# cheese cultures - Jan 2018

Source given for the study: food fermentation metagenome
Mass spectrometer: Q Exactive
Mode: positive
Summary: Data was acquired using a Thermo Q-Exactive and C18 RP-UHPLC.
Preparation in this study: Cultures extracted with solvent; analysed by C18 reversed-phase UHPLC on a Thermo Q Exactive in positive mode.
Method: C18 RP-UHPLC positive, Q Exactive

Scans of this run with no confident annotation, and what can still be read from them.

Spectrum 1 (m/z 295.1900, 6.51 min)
55.018 4 C3H3O+
57.001 2
57.070 36 C4H9+
71.086 5 C5H11+
72.038 3
73.029 4
83.086 15 C6H11+
84.960 3
85.028 100 C4H5O2+
101.023 37 C4H5O3+ (loss of C13H22O)
110.006 3
121.101 3
133.101 6 C10H13+ (loss of C7H14O4)
137.059 4 C8H9O2+ (loss of C9H18O2)
139.112 23 C9H15O+ (loss of C8H12O3)
139.975 3
161.096 7 C11H13O+ (loss of C6H14O3)
165.054 15 C9H9O3+ (loss of C8H18O)
175.112 24 C12H15O+ (loss of C5H12O3)
179.107 4
193.122 34 C12H17O2+ (loss of C5H10O2)
195.174 5 C13H23O+ (loss of C4H4O3)
203.107 14
221.117 94 C13H17O3+ (loss of C4H10O)
231.899 3
239.128 22 C13H19O4+ (loss of C4H8)
295.190 29 C17H27O4+ precursor
Call: Ion C17H27O4+, likely [M+H]+ of C17H26O4; structure open.

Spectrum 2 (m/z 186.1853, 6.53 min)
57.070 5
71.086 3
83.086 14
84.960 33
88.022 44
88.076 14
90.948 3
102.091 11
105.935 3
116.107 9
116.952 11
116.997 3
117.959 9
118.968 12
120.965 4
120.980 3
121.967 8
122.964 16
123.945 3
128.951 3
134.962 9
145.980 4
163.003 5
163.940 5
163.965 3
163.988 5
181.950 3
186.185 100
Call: Ion C11H24NO+, likely [M+H]+ of C11H23NO; structure open.

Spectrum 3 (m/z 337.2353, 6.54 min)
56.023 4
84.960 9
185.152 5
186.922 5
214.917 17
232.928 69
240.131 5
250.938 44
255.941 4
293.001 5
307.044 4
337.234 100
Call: Best ion formula, uncertain: C18H34NaO4+. This ion alone may not settle the call. Some main peaks are unassigned, so the spectrum may be mixed.

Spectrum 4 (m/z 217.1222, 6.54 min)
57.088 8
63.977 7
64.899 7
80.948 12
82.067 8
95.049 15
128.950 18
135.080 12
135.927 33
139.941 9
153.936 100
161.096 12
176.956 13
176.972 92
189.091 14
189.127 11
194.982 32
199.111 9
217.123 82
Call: Composition C14H17O2+; not identified further. A better scan would help confirm this.

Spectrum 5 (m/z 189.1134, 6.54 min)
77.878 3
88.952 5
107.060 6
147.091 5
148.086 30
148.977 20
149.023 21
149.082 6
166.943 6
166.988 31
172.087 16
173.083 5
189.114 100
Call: Composition C10H13N4+; not identified further. A better scan would help confirm this.

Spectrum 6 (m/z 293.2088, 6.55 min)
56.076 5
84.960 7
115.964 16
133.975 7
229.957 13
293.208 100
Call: Composition C16H30NaO3+; not identified further. This ion alone may not settle the call.

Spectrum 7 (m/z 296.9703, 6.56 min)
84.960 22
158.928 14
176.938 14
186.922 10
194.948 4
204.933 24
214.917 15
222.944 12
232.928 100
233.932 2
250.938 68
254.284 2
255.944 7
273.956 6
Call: Likely inorganic or metal-containing ion.

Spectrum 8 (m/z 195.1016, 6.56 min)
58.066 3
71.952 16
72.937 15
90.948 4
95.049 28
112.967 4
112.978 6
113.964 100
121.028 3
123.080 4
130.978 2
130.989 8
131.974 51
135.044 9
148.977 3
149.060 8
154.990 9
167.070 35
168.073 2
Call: Ion C11H15O3+, likely [M+H]+ of C11H14O3; structure open. Some main peaks are unassigned, so the spectrum may be mixed.

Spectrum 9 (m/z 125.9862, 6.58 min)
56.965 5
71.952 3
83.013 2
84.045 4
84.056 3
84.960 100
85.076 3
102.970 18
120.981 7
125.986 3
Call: Likely calcium adduct ion: CaC3H4NO2+.

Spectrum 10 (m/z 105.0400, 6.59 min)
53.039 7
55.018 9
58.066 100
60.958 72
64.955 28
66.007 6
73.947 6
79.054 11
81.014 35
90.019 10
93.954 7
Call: Formula: undetermined. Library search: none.

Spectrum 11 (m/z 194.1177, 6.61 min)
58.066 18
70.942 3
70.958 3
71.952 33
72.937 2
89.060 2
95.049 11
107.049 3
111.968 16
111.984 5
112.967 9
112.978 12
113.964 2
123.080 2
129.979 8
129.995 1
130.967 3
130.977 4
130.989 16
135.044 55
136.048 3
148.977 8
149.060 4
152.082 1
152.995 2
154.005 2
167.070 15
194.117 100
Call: Ion C11H16NO2+, likely [M]+ of C11H16NO2; structure open.

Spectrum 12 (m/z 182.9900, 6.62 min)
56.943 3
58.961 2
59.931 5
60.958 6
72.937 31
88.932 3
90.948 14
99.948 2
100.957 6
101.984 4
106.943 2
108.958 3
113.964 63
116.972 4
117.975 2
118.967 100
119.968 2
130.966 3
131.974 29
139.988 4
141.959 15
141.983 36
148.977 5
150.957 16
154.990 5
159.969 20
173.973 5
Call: Likely inorganic or metal-containing ion.

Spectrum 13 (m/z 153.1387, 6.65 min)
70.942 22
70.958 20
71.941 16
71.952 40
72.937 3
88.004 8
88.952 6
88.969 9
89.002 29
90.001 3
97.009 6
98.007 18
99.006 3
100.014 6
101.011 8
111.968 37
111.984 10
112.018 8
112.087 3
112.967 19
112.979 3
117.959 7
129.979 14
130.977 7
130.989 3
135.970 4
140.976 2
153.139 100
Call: Best ion formula, uncertain: C9H17N2+. This ion alone may not settle the call. Some main peaks are unassigned, so the spectrum may be mixed.

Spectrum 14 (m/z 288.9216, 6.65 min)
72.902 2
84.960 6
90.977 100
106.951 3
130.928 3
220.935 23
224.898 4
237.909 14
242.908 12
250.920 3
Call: Likely inorganic or metal-containing ion.

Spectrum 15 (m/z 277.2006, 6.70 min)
57.070 23 C4H9+
59.050 100 C3H7O+
63.074 4
84.960 6
87.044 8 C4H7O2+ (loss of C10H22O3)
121.882 5
126.961 5
141.132 5
194.935 5
213.922 27
230.957 6
236.938 6
Call: Best ion formula, uncertain: C14H29O5+.

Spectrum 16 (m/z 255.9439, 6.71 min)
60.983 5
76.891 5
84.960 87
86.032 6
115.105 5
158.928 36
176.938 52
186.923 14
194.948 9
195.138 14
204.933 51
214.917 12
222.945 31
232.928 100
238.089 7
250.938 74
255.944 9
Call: Likely inorganic or metal-containing ion.

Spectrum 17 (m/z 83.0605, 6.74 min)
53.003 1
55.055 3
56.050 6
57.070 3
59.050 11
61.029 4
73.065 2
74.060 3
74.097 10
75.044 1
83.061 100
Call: Best ion formula, uncertain: C4H7N2+.

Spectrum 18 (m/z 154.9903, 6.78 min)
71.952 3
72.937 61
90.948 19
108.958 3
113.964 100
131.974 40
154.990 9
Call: Likely inorganic or metal-containing ion.

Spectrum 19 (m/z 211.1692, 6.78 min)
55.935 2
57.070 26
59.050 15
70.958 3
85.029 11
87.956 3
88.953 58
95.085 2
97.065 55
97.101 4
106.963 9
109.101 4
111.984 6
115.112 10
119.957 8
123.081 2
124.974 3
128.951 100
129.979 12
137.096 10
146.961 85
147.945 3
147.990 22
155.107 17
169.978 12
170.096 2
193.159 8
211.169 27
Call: Ion C13H23O2+, likely [M+H]+ of C13H22O2; structure open. Some main peaks are unassigned, so the spectrum may be mixed.
